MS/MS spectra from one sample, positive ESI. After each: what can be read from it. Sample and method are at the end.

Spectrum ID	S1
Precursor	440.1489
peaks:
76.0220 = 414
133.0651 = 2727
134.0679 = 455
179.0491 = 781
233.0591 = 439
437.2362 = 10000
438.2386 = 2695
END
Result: Composition C19H26N3O7S+; not identified further. A better scan would help confirm this. Much of the strong signal is not assigned to this ion. tR 3.6 min.

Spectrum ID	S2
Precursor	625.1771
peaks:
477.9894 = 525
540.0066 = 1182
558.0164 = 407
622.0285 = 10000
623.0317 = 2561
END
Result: Composition C28H33O16+; not identified further. Much of the strong signal is not assigned to this ion. tR 3.6 min.

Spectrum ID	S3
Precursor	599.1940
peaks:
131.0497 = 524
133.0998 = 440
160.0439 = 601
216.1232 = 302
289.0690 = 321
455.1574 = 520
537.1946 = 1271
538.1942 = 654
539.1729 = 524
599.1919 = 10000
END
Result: C25H36NaO15+; most likely C25H36O15 as [M+Na]+. No structure assigned. A better scan would help confirm this. tR 3.7 min.
Candidates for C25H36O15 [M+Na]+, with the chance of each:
- CC(O)(CC(=O)O)CC(=O)OCC1OC(OCCc2ccc(O)cc2)C(OC2OCC(O)(CO)C2O)C(O)C1O, p=0.40
- CC(O)(CC(=O)O)CC(=O)OCC1OC(OCCc2ccc(O)cc2)C(O)C(OC2OCC(O)C(O)C2O)C1O (in silico), p=0.03
- none of these, p=0.57
Annotated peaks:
- m/z 599.1919 C25H36NaO15+ (precursor)
- m/z 539.1729 C23H32NaO13+
- m/z 537.1946 C24H34NaO12+
- m/z 289.0690 C13H14NaO6+
- m/z 131.0497 C9H7O+

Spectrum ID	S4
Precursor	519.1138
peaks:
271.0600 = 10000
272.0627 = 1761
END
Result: [M+H]+ of C24H22O13; probably O=C(O)CC(=O)OCC1OC(Oc2cc(O)c3c(=O)cc(-c4ccc(O)cc4)oc3c2)C(O)C(O)C1O or a near isomer. tR 3.7 min.
Annotated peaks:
- m/z 271.0600 C15H11O5+

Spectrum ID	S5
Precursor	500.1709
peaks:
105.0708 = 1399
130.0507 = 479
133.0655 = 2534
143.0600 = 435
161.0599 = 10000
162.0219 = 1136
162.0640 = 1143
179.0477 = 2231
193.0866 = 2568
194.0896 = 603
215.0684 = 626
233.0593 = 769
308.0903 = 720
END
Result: Tentatively S-sinapylglutathione, COc1cc(C=CCSCC(NC(=O)CCC(N)C(=O)O)C(=O)NCC(=O)O)cc(OC)c1O or a related isomer (C21H29N3O9S, [M+H]+). tR 3.7 min.
Candidates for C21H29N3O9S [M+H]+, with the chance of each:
- S-sinapylglutathione, COc1cc(C=CCSCC(NC(=O)CCC(N)C(=O)O)C(=O)NCC(=O)O)cc(OC)c1O, p=0.43
- sinapyl-glutathione, COc1cc(C=CCNC(CCC(=O)NC(CS)C(=O)NCC(=O)O)C(=O)O)cc(OC)c1O, p=0.06
- none of these, p=0.51
Annotated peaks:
- m/z 308.0903 C10H18N3O6S+
- m/z 193.0866 C11H13O3+
- m/z 162.0219 C5H8NO3S+
- m/z 161.0599 C10H9O2+
- m/z 143.0600 C9H7N2+
- m/z 133.0655 C9H9O+
- m/z 130.0507 C5H8NO3+
- m/z 105.0708 C8H9+

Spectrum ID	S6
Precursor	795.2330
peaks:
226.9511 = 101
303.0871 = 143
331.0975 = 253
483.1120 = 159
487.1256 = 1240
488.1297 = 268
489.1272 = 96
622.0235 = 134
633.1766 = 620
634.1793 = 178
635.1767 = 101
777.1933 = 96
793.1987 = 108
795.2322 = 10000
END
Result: Tentatively COc1cc(C2CC(=O)c3c(O)cc(OC4OC(CO)C(O)C(O)C4O)cc3O2)ccc1OC1OC(COC2OC(C)C(O)C(O)C2O)C(O)C(O)C1O or a related isomer (C34H44O20, [M+Na]+). tR 3.8 min.
Candidates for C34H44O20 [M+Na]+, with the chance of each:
- COc1cc(C2Oc3cc(O)cc(OC4OC(CO)C(O)C(O)C4O)c3C=C2OC2OC(COC3OC(C)C(O)C(O)C3O)C(O)C(O)C2O)ccc1O, p=0.08
- COc1cc(C2CC(=O)c3c(O)cc(OC4OC(CO)C(O)C(O)C4O)cc3O2)ccc1OC1OC(COC2OC(C)C(O)C(O)C2O)C(O)C(O)C1O, p=0.04
- none of these, p=0.88
Annotated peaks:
- m/z 795.2322 C34H44NaO20+ (precursor)
- m/z 331.0975 C21H15O4+
- m/z 303.0871 C16H15O6+

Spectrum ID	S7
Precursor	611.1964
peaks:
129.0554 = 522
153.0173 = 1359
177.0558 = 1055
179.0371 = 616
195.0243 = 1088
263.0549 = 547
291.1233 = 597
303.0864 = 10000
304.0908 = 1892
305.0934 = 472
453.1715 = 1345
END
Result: Tentatively Hesperidin, COc1ccc(C2CC(=O)c3c(O)cc(OC4OC(COC5OC(C)C(O)C(O)C5O)C(O)C(O)C4O)cc3O2)cc1O or a related isomer (C28H34O15, [M+H]+). A better scan would help confirm this. tR 3.8 min.
Candidates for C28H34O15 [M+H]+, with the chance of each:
- Hesperidin, COc1ccc(C2CC(=O)c3c(O)cc(OC4OC(COC5OC(C)C(O)C(O)C5O)C(O)C(O)C4O)cc3O2)cc1O, p=0.06
- Neohesperidin, COc1ccc(C2CC(=O)c3c(O)cc(OC4OC(CO)C(O)C(O)C4OC4OC(C)C(O)C(O)C4O)cc3O2)cc1O, p=0.05
- COc1ccc(C2CC(=O)c3c(O)cc(O)cc3O2)cc1OC1OC(COC2OC(C)C(O)C(O)C2O)C(O)C(O)C1O, p=0.05
- COc1ccc(C2CC(=O)c3c(O)cc(OC4OC(C)C(O)C(O)C4OC4OC(CO)C(O)C(O)C4O)cc3O2)cc1O, p=0.04
- none of these, p=0.80
Annotated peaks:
- m/z 303.0864 C16H15O6+
- m/z 291.1233 C16H19O5+
- m/z 263.0549 C13H11O6+
- m/z 177.0558 C10H9O3+
- m/z 129.0554 C6H9O3+

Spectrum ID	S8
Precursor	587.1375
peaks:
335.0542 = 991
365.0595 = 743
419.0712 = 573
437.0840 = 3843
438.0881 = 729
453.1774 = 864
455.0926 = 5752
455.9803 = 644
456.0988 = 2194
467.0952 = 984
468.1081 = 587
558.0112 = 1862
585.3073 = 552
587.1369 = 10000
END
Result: Composition C26H28NaO14+; not identified further. This ion alone may not settle the call. tR 3.8 min.

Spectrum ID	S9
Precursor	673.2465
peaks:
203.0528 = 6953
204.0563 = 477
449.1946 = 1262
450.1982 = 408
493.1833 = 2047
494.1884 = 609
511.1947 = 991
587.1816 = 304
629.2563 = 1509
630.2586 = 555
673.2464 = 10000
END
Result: Tentatively CC1(C)OC2CC(=O)OCC23C1CC(=O)C1(C)C3CCC(C)(C(OC2OC(CO)C(O)C(O)C2O)c2ccoc2)C12OC2C(=O)O or a related isomer (C32H42O14, [M+Na]+). Class: Prenol lipids. tR 3.9 min.
Candidates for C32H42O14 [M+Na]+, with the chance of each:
- CC1(C)OC2CC(=O)OCC23C1CC(=O)C1(C)C3CCC(C)(C(OC2OC(CO)C(O)C(O)C2O)c2ccoc2)C12OC2C(=O)O, p=0.56
- Ichangin 4-glucoside, CC(C)(O)C1CC(=O)C2(C)C(CCC3(C)C(c4ccoc4)OC(=O)C4OC432)C12COC(=O)CC2OC1OC(CO)C(O)C(O)C1O, p=0.05
- none of these, p=0.39
Annotated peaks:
- m/z 673.2464 C32H42NaO14+ (precursor)
- m/z 629.2563 C31H42NaO12+
- m/z 511.1947 C26H32NaO9+
- m/z 493.1833 C26H30NaO8+
- m/z 203.0528 C6H12NaO6+

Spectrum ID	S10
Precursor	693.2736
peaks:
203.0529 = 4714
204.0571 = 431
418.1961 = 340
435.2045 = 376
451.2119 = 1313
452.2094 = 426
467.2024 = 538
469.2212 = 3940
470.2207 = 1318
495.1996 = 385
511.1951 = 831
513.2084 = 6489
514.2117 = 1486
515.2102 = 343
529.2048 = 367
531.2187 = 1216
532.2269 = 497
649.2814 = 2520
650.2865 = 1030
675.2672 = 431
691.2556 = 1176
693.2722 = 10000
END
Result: Tentatively CC(C)(O)C1CC(=O)C2(C)C(CCC(C)(C(OC3OC(CO)C(O)C(O)C3O)c3ccoc3)C23OC3C(=O)O)C1(C)C(O)CC(=O)O or a related isomer (C32H46O15, [M+Na]+). tR 4.0 min.
Annotated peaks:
- m/z 693.2722 C32H46NaO15+ (precursor)
- m/z 649.2814 C31H46NaO13+
- m/z 531.2187 C26H36NaO10+
- m/z 529.2048 C26H34NaO10+
- m/z 513.2084 C26H34NaO9+
- m/z 511.1951 C26H32NaO9+
- m/z 495.1996 C26H32NaO8+
- m/z 203.0529 C6H12NaO6+

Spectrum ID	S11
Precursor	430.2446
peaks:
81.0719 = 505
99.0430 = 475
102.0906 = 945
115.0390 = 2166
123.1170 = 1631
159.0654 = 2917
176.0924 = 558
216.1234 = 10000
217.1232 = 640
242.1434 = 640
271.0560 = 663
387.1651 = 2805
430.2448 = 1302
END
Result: Likely COC(=O)CCC(=O)OCCN1C(C)(C)CC(OC(=O)CCC(=O)OC)CC1(C)C (C21H35NO8, [M+H]+). Class: Carboxylic acids and derivatives. tR 4.1 min.
Candidates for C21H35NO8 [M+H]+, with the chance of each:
- COC(=O)CCC(=O)OCCN1C(C)(C)CC(OC(=O)CCC(=O)OC)CC1(C)C, p=0.77
- none of these, p=0.23
Annotated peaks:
- m/z 430.2448 C21H36NO8+ (precursor)
- m/z 217.1232 C14H17O2+
- m/z 216.1234 C10H18NO4+
- m/z 176.0924 C7H14NO4+
- m/z 159.0654 C7H11O4+ (*CCOC(=O)CCC(=O)OC)
- m/z 123.1170 C9H15+
- m/z 115.0390 C5H7O3+ (*C(=O)CCC(=O)OC)
- m/z 102.0906 C5H12NO+

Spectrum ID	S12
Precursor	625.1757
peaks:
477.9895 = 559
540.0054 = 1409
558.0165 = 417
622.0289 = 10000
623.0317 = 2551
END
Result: Composition C28H33O16+; not identified further. Much of the strong signal is not assigned to this ion. tR 4.1 min.

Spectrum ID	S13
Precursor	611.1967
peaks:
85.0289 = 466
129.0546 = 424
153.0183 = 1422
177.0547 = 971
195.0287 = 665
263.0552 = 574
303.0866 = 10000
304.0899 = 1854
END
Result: Tentatively Hesperidin, COc1ccc(C2CC(=O)c3c(O)cc(OC4OC(COC5OC(C)C(O)C(O)C5O)C(O)C(O)C4O)cc3O2)cc1O or a related isomer (C28H34O15, [M+H]+). tR 4.2 min.
Candidates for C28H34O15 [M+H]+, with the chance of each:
- Hesperidin, COc1ccc(C2CC(=O)c3c(O)cc(OC4OC(COC5OC(C)C(O)C(O)C5O)C(O)C(O)C4O)cc3O2)cc1O, p=0.52
- Neohesperidin, COc1ccc(C2CC(=O)c3c(O)cc(OC4OC(CO)C(O)C(O)C4OC4OC(C)C(O)C(O)C4O)cc3O2)cc1O, p=0.15
- none of these, p=0.33
Annotated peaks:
- m/z 303.0866 C16H15O6+
- m/z 263.0552 C13H11O6+
- m/z 195.0287 C9H7O5+
- m/z 177.0547 C10H9O3+
- m/z 153.0183 C7H5O4+
- m/z 129.0546 C6H9O3+
- m/z 85.0289 C4H5O2+

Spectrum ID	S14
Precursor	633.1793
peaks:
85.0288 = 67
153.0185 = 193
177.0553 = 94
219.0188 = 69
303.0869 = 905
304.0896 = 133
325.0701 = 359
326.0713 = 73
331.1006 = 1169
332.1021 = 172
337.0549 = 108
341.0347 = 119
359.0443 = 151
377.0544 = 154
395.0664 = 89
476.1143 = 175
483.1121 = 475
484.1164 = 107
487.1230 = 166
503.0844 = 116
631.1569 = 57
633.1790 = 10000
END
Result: [M+Na]+ of C28H34O15; probably Neohesperidin, COc1ccc(C2CC(=O)c3c(O)cc(OC4OC(CO)C(O)C(O)C4OC4OC(C)C(O)C(O)C4O)cc3O2)cc1O or a near isomer. Class: Flavonoids. tR 4.2 min.
Candidates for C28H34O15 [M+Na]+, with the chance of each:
- Neohesperidin, COc1ccc(C2CC(=O)c3c(O)cc(OC4OC(CO)C(O)C(O)C4OC4OC(C)C(O)C(O)C4O)cc3O2)cc1O, p=0.10
- Hesperidin, COc1ccc(C2CC(=O)c3c(O)cc(OC4OC(COC5OC(C)C(O)C(O)C5O)C(O)C(O)C4O)cc3O2)cc1O, p=0.06
- COc1cc(C2CC(=O)c3c(O)cc(OC4OC(CO)C(O)C(O)C4OC4OC(C)C(O)C(O)C4O)cc3O2)ccc1O, p=0.06
- COc1ccc(C=CC(=O)c2c(O)cc(OC3OC(CO)C(O)C(O)C3OC3OC(C)C(O)C(O)C3O)cc2O)cc1O, p=0.06
- Clematin, COc1cc(C2CC(=O)c3c(O)cc(OC4OC(COC5OC(C)C(O)C(O)C5O)C(O)C(O)C4O)cc3O2)ccc1O, p=0.04
- none of these, p=0.68
Annotated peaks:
- m/z 633.1790 C28H34NaO15+ (precursor)
- m/z 476.1143 C17H25NaO14+•
- m/z 377.0544 C8H18NaO15+
- m/z 359.0443 C8H16NaO14+
- m/z 341.0347 C10H13O13+
- m/z 337.0549 C15H13O9+
- m/z 331.1006 C12H20NaO9+
- m/z 325.0701 C18H13O6+
- m/z 303.0869 C16H15O6+
- m/z 177.0553 C10H9O3+
- m/z 153.0185 C7H5O4+
- m/z 85.0288 C4H5O2+

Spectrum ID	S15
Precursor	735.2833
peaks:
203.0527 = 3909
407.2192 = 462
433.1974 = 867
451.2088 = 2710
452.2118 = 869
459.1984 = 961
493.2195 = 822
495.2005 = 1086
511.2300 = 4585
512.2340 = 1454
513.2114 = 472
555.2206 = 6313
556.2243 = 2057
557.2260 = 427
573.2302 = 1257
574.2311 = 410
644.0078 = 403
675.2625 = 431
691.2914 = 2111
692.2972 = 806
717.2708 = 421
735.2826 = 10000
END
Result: Tentatively Nomilinic acid glycoside, CC(=O)OC(CC(=O)O)C1(C)C(C(C)(C)O)CC(=O)C2(C)C1CCC(C)(C(OC1OC(CO)C(O)C(O)C1O)c1ccoc1)C21OC1C(=O)O or a related isomer (C34H48O16, [M+Na]+). tR 4.4 min.
Candidates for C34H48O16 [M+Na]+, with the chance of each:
- Nomilinic acid glycoside, CC(=O)OC(CC(=O)O)C1(C)C(C(C)(C)O)CC(=O)C2(C)C1CCC(C)(C(OC1OC(CO)C(O)C(O)C1O)c1ccoc1)C21OC1C(=O)O, p=0.15
- none of these, p=0.85
Annotated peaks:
- m/z 735.2826 C34H48NaO16+ (precursor)
- m/z 717.2708 C34H46NaO15+
- m/z 675.2625 C32H44NaO14+
- m/z 573.2302 C28H38NaO11+
- m/z 555.2206 C28H36NaO10+
- m/z 511.2300 C27H36NaO8+
- m/z 495.2005 C26H32NaO8+
- m/z 493.2195 C27H34NaO7+
- m/z 459.1984 C23H32NaO8+
- m/z 451.2088 C25H32NaO6+
- m/z 433.1974 C25H30NaO5+
- m/z 407.2192 C24H32NaO4+
- m/z 203.0527 C6H12NaO6+

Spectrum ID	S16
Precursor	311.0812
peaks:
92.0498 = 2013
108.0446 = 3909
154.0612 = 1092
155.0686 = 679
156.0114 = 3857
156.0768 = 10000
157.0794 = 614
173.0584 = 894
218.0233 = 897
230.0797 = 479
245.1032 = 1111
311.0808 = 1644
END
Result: Likely Sulfadimethoxine, COc1cc(NS(=O)(=O)c2ccc(N)cc2)nc(OC)n1 (C12H14N4O4S, [M+H]+). Class: Benzene and substituted derivatives. tR 4.5 min.
Candidates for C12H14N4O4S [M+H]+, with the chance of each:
- Sulfadimethoxine, COc1cc(NS(=O)(=O)c2ccc(N)cc2)nc(OC)n1, p=0.79
- sulphamoprine, COc1cc(OC)nc(NS(=O)(=O)c2ccc(N)cc2)n1, p=0.09
- Sulfadoxine, COc1ncnc(NS(=O)(=O)c2ccc(N)cc2)c1OC, p=0.05
- none of these, p=0.07
Annotated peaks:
- m/z 311.0808 C12H15N4O4S+ (precursor)
- m/z 245.1032 C12H13N4O2+
- m/z 218.0233 C6H8N3O4S+ (*S(=O)(=O)Nc1cc(OC)nc(OC)n1)
- m/z 156.0768 C6H10N3O2+ (*Nc1cc(OC)nc(OC)n1)
- m/z 156.0114 C6H6NO2S+ (*S(=O)(=O)c1ccc(N)cc1)
- m/z 154.0612 C6H8N3O2+ (*Nc1cc(OC)nc(OC)n1)
- m/z 108.0446 C6H6NO+
- m/z 92.0498 C6H6N+ (*c1ccc(N)cc1)

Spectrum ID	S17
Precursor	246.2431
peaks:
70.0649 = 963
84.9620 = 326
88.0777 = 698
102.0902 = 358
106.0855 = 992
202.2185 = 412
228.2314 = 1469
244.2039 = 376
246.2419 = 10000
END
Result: Composition C14H32NO2+; not identified further. A better scan would help confirm this. tR 5.1 min.

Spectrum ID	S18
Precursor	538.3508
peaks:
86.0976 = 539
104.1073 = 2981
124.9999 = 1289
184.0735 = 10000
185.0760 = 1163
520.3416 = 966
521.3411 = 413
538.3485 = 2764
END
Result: Likely the lipid LPC 18:1;O (C26H52NO8P, [M+H]+). tR 6.0 min.
Annotated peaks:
- m/z 538.3485 C26H53NO8P+ (precursor)
- m/z 520.3416 C26H51NO7P+
- m/z 184.0735 C5H15NO4P+
- m/z 124.9999 C2H6O4P+
- m/z 104.1073 C5H14NO+

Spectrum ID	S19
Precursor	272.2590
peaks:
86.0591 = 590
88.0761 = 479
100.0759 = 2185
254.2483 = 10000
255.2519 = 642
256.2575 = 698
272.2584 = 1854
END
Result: C16H34NO2+; most likely C16H33NO2 as [M+H]+. No structure assigned. tR 6.0 min.
Candidates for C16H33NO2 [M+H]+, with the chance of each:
- CCCCCCCCCCCCN1CCOC(O)C1 (in silico), p=0.11
- none of these, p=0.89
Annotated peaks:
- m/z 272.2584 C16H34NO2+ (precursor)
- m/z 254.2483 C16H32NO+
- m/z 100.0759 C5H10NO+
- m/z 88.0761 C4H10NO+

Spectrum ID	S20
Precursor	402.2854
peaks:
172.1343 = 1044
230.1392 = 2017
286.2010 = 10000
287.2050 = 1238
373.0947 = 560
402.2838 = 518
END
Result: [M+H]+ of C21H39NO6; best candidate, uncertain: butyl 3-[bis(3-butoxy-3-oxopropyl)amino]propanoate, CCCCOC(=O)CCN(CCC(=O)OCCCC)CCC(=O)OCCCC. tR 6.4 min.
Candidates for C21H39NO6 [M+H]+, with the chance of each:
- butyl 3-[bis(3-butoxy-3-oxopropyl)amino]propanoate, CCCCOC(=O)CCN(CCC(=O)OCCCC)CCC(=O)OCCCC, p=0.54
- CC(C)COC(=O)CCN(CCC(=O)OCC(C)C)CCC(=O)OCC(C)C, p=0.09
- none of these, p=0.37
Annotated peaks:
- m/z 402.2838 C21H40NO6+ (precursor)
- m/z 286.2010 C15H28NO4+
- m/z 230.1392 C11H20NO4+
- m/z 172.1343 C9H18NO2+

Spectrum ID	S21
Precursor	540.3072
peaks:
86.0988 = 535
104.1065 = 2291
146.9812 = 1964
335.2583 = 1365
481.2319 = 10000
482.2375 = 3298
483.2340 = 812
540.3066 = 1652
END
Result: C26H48NNaO7P+; most likely C26H48NO7P as [M+Na]+. No structure assigned. tR 6.6 min.
Annotated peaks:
- m/z 540.3066 C26H48NNaO7P+ (precursor)
- m/z 481.2319 C23H39NaO7P+
- m/z 335.2583 C21H35O3+
- m/z 146.9812 C2H5NaO4P+
- m/z 104.1065 C5H14NO+

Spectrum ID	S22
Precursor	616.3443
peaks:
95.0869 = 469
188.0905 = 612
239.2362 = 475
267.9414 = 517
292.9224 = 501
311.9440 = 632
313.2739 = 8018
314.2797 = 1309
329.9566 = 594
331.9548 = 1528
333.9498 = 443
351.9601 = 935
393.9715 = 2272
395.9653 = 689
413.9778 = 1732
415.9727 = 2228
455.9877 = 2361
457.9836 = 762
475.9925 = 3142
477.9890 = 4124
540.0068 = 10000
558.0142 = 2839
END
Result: Composition C27H55NO12P+; not identified further. Much of the strong signal is not assigned to this ion. tR 6.7 min.

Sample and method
Source given for the study: food metagenome
Acquired on: maXis
Study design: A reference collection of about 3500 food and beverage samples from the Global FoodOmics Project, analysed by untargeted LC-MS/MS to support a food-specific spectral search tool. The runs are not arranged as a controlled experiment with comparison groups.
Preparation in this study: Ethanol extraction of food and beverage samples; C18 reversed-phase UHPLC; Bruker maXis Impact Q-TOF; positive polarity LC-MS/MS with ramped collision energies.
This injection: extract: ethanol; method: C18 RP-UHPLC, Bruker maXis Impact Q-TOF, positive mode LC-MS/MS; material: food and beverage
Title: Global Foodomics dataset 3500
